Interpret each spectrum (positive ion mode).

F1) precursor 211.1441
1. (211.1440 999) <C11H19N2O2+ precursor>
2. (194.1177 28) <C11H16NO2+ (loss of NH3)>
3. (193.0968 12)
4. (193.0503 15)
5. (183.1492 185) <C10H19N2O+ (loss of CO)>
6. (183.0588 14)
7. (169.0968 13)
8. (166.1228 14)
9. (165.0564 16)
10. (155.1542 60) <C9H19N2+ (loss of C2O2)>
11. (154.0736 36)
12. (152.0706 463) <C8H10NO2+ (loss of C3H9N)>
13. (151.0866 26) <C8H11N2O+ (loss of C3H8O)>
14. (140.0706 49) <C7H10NO2+ (loss of C4H9N)>
15. (138.1278 161) <C9H16N+ (loss of C2H3NO2)>
16. (134.0601 203) <C8H8NO+ (loss of C3H11NO)>
17. (129.0547 29)
18. (127.0867 19)
19. (124.0758 12)
20. (115.0392 54)
21. (114.0916 76) <C6H12NO+ (loss of C5H7NO)>
22. (103.0394 29)
23. (101.0601 52) <C5H9O2+>
24. (98.0605 184) <C5H8NO+>
25. (97.0289 236) <C5H5O2+>
26. (91.0217 43)
27. (87.0446 11)
28. (86.0970 510) <C5H12N+>
29. (85.0289 13)
30. (72.0450 21) <C3H6NO+>
31. (70.0658 511) <C4H8N+>
Call: [M+H]+ of C11H18N2O2; a weak lead is Cyclo(proline-leucine), CC(C)CC1NC(=O)C2CCCN2C1=O or something close to it. Class: Carboxylic acids and derivatives. Confidence 0.54. tR 150 s.
Ranked candidates for C11H18N2O2 [M+H]+: 0.35 Cyclo(proline-leucine), CC(C)CC1NC(=O)C2CCCN2C1=O | 0.65 something else

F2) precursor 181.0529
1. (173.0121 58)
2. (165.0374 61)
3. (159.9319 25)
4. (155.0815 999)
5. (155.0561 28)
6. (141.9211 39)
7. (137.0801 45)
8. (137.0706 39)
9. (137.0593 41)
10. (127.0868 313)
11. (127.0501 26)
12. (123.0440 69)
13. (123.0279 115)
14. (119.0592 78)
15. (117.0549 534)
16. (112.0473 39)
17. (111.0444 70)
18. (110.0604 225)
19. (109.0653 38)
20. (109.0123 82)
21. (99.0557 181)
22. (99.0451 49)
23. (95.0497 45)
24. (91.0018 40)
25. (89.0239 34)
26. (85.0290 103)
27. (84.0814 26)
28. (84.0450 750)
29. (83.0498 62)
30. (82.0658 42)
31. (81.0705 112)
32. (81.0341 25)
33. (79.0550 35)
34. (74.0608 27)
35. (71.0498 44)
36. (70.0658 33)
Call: Best ion formula, uncertain: C6H13O4S+. Some main peaks are unassigned, so the spectrum may be mixed. tR 150 s.

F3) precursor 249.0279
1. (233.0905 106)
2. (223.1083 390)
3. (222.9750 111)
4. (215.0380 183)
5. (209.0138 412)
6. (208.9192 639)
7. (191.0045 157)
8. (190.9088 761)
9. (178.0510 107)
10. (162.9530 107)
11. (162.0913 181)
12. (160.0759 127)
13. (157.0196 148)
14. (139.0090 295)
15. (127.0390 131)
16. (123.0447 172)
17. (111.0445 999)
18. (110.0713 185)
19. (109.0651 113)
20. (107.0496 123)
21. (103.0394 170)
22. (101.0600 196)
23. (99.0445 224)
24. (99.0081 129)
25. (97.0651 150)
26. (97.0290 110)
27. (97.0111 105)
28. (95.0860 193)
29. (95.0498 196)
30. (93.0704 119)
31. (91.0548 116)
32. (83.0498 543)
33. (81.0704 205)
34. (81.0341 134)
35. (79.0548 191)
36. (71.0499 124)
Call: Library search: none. No confident formula. By mass alone: 127.0390 C6H7O3+, 111.0445 C6H7O2+, 110.0713 C5H8N3+, 103.0394 C4H7O3+, 101.0600 C5H9O2+, 99.0445 C5H7O2+, 99.0081 C4H3O3+, 97.0651 C6H9O+, 97.0290 C5H5O2+, 95.0498 C6H7O+, 83.0498 C5H7O+, 81.0341 C5H5O+. Possible markers: 110.0713 (histidine immonium). tR 165 s.

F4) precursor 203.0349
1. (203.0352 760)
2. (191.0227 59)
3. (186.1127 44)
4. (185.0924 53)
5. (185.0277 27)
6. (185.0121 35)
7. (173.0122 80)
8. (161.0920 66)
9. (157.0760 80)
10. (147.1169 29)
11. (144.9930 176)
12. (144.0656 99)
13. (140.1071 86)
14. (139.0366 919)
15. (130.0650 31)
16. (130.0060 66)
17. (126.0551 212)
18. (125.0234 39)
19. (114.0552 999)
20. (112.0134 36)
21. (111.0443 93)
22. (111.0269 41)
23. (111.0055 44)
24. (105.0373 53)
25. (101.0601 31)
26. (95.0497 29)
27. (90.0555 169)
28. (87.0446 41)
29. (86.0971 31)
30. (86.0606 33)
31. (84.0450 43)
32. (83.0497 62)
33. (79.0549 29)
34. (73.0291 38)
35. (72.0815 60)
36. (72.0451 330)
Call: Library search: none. No confident formula. By mass alone: 126.0551 C6H8NO2+, 114.0552 C5H8NO2+. tR 152 s.

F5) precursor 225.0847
1. (225.0847 999) <C8H14N2NaO4+ precursor>
2. (189.0216 12)
3. (166.0472 12)
4. (165.0214 14)
5. (165.0068 72)
6. (162.9739 11)
7. (155.0226 12)
8. (154.0475 93) <C5H9NNaO3+ (loss of C3H5NO)>
9. (137.0120 38)
10. (135.0112 443)
11. (125.0713 10)
12. (120.9955 43)
13. (112.0374 17)
14. (111.0446 16)
15. (110.0605 22) <C6H8NO+>
16. (107.0166 18)
17. (105.0009 81)
18. (103.0394 153) <C4H7O3+>
19. (102.9853 79)
20. (99.0445 496) <C5H7O2+>
21. (93.0011 20)
22. (88.0398 16)
23. (87.0446 80) <C4H7O2+>
24. (86.0971 16)
25. (85.0289 14)
26. (84.0449 10)
27. (83.0498 14)
28. (81.0342 24) <C5H5O+>
29. (77.0061 18)
30. (74.9906 40)
31. (73.0291 63) <C3H5O2+>
32. (71.0498 110) <C4H7O+>
Call: C8H14N2NaO4+; most likely C8H14N2O4 as [M+Na]+. No structure assigned. This ion alone may not settle the call. Confidence 0.88. tR 154 s.

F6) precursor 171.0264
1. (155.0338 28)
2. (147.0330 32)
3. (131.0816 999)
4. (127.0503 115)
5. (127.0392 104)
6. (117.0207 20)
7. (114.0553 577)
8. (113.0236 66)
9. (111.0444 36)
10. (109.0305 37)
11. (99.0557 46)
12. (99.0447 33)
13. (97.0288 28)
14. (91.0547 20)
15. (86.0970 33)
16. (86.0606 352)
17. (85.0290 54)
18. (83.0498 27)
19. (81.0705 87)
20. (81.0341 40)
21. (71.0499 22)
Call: Ion formula C5H8NaO5+; adduct and structure open. This ion alone may not settle the call. Some main peaks are unassigned, so the spectrum may be mixed. tR 164 s.

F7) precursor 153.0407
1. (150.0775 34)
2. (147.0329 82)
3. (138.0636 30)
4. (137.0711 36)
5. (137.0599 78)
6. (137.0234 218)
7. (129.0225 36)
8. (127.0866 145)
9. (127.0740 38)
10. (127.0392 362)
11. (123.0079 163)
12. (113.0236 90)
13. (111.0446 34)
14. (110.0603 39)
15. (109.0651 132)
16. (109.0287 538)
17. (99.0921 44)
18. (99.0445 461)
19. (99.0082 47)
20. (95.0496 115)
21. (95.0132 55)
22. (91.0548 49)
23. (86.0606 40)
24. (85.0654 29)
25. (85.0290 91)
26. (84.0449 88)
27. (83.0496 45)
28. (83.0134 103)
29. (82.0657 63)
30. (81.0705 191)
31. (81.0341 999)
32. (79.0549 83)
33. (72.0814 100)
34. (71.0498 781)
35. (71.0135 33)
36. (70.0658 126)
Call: Best ion formula, uncertain: C5H5N4O2+. This scan alone may not settle the call. Some main peaks are unassigned, so the spectrum may be mixed. tR 161 s.

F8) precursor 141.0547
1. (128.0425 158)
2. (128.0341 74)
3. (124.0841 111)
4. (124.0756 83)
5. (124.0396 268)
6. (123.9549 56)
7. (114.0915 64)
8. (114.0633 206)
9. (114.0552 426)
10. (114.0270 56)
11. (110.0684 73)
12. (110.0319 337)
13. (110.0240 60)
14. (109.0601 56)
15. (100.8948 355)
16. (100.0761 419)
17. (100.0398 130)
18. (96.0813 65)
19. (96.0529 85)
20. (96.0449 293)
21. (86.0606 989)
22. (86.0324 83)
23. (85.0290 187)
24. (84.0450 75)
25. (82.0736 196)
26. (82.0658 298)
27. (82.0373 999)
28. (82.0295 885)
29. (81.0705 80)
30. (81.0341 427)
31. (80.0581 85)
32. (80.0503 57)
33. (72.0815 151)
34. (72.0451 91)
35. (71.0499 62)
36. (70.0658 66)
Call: Best ion formula, uncertain: C7H9O3+. Some main peaks are unassigned, so the spectrum may be mixed. tR 169 s.

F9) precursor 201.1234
1. (201.1232 135) <C9H17N2O3+ precursor>
2. (184.0968 999) <C9H14NO3+ (loss of NH3)>
3. (183.0764 31)
4. (156.1019 54) <C8H14NO2+ (loss of CH3NO)>
5. (155.1178 93) <C8H15N2O+ (loss of CH2O2)>
6. (155.0814 55) <C7H11N2O2+ (loss of C2H6O)>
7. (130.0863 305) <C6H12NO2+ (loss of C3H5NO)>
8. (130.0499 45) <C5H8NO3+ (loss of C4H9N)>
9. (98.0604 24)
10. (84.0449 231) <C4H6NO+>
11. (72.0814 767) <C4H10N+>
12. (70.0658 111) <C4H8N+>
Call: C9H17N2O3+; most likely C9H16N2O3 as [M+H]+. No structure assigned. Confidence 0.75. tR 148 s.
Ranked candidates for C9H16N2O3 [M+H]+: 0.19 2-amino-5-oxo-5-pyrrolidin-1-ylpentanoic acid, NC(CCC(=O)N1CCCC1)C(=O)O (in silico) | 0.81 something else

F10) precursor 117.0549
1. (117.0549 999) <C5H9O3+ precursor>
2. (115.0547 29)
3. (103.0395 18)
4. (100.0116 33)
5. (99.0445 527) <C5H7O2+ (loss of H2O)>
6. (89.0239 179) <C3H5O3+ (loss of C2H4)>
7. (88.9973 17)
8. (87.0447 16)
9. (85.0290 774) <C4H5O2+ (loss of CH4O)>
10. (81.0704 24)
11. (81.0341 64) <C5H5O+ (loss of 2 H2O)>
12. (79.0549 68)
13. (75.0640 16)
14. (75.0448 16)
15. (75.0002 35)
16. (73.0291 241) <C3H5O2+ (loss of C2H4O)>
17. (71.0498 493) <C4H7O+ (loss of CH2O2)>
18. (71.0134 118) <C3H3O2+ (loss of C2H6O)>
Call: C5H9O3+; most likely C5H8O3 as [M+H]+. No structure assigned. Confidence 0.76. tR 157 s.

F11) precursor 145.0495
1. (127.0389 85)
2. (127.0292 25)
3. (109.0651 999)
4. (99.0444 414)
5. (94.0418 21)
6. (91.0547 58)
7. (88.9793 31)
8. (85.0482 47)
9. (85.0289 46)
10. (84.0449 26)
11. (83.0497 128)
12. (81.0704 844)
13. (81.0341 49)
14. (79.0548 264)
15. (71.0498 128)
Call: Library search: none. No confident formula. Mass differences fit CH2O2 to 99.0444, C2H2O3 to 71.0498. By mass alone: 127.0389 C6H7O3+, 99.0444 C5H7O2+, 91.0547 C7H7+, 83.0497 C5H7O+, 79.0548 C6H7+, 71.0498 C4H7O+. tR 147 s.

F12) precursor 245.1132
1. (229.1183 211)
2. (228.1223 127)
3. (212.0918 520)
4. (204.9474 279)
5. (200.1399 126)
6. (200.1265 66)
7. (199.9441 63)
8. (187.1078 306) <C8H15N2O3+ (loss of C2H2O2)>
9. (183.1135 96) <C9H15N2O2+ (loss of CH2O3)>
10. (176.9524 131)
11. (166.0863 607) <C9H12NO2+ (loss of CH5NO3)>
12. (162.9538 97)
13. (157.0694 77)
14. (155.1180 68) <C8H15N2O+ (loss of C2H2O4)>
15. (143.1179 158) <C7H15N2O+>
16. (141.1023 507) <C7H13N2O+>
17. (132.1019 114) <C6H14NO2+>
18. (124.0394 113) <C6H6NO2+>
19. (121.0845 79)
20. (120.0810 70) <C8H10N+>
21. (115.0586 878)
22. (114.0553 999) <C5H8NO2+>
23. (113.1077 111) <C6H13N2+>
24. (110.0240 257) <C5H4NO2+>
25. (98.0242 174) <C4H4NO2+>
26. (97.0482 74)
27. (97.0288 90) <C5H5O2+>
28. (96.0814 72) <C6H10N+>
29. (96.0448 134) <C5H6NO+>
30. (90.0554 115) <C3H8NO2+>
31. (87.0559 252) <C3H7N2O+>
32. (86.0970 443) <C5H12N+>
33. (85.0403 104) <C3H5N2O+>
34. (84.0813 71) <C5H10N+>
35. (84.0450 158) <C4H6NO+>
36. (70.0658 161) <C4H8N+>
Call: C10H17N2O5+; most likely C10H16N2O5 as [M+H]+. No structure assigned. This scan alone may not settle the call. Confidence 0.79. tR 168 s.

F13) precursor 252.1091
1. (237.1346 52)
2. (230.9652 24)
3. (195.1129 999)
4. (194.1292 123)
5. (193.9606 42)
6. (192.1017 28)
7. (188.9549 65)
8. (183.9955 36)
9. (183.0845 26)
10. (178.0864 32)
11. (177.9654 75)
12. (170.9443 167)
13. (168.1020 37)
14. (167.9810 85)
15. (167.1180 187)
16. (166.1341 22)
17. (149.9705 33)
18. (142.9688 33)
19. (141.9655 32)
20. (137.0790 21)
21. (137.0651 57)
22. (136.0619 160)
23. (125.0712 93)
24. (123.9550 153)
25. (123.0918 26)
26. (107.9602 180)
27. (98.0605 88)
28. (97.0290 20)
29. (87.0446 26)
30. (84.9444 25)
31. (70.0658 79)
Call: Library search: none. No confident formula. By mass alone: 136.0619 C5H6N5+, 125.0712 C6H9N2O+, 98.0605 C5H8NO+. Possible markers: 136.0619 (protonated adenine). tR 170 s.

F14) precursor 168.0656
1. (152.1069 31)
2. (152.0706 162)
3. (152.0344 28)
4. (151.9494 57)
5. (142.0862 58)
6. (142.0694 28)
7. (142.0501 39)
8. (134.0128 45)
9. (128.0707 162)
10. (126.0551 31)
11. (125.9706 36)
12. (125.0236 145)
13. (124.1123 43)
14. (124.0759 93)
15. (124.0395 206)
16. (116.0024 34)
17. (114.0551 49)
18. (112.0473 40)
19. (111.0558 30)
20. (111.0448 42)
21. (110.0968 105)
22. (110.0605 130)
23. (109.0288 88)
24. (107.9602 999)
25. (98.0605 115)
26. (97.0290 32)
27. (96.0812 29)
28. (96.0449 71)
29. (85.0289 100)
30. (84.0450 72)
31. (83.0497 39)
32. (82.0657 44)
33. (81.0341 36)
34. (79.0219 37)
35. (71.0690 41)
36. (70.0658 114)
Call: C8H10NO3+; most likely C8H9NO3 as [M+H]+. No structure assigned. tR 173 s.

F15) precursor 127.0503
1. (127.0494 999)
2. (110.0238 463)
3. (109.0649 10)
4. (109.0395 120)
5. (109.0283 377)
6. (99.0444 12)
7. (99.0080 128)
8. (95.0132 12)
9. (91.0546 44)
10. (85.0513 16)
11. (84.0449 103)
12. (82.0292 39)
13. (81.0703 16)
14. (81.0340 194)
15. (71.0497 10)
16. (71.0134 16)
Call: [M+H]+ of C5H6N2O2; probably Thymine, Cc1cnc(O)nc1O or a near isomer. tR 173 s.

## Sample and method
Organism listed for the study: Streptomyces
MS platform: Q Exactive
Extract: methanol
Genotype: wild type
Project: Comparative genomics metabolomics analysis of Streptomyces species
Tags: Clavulanic acid, Streptomyces, Microbial metabolomics
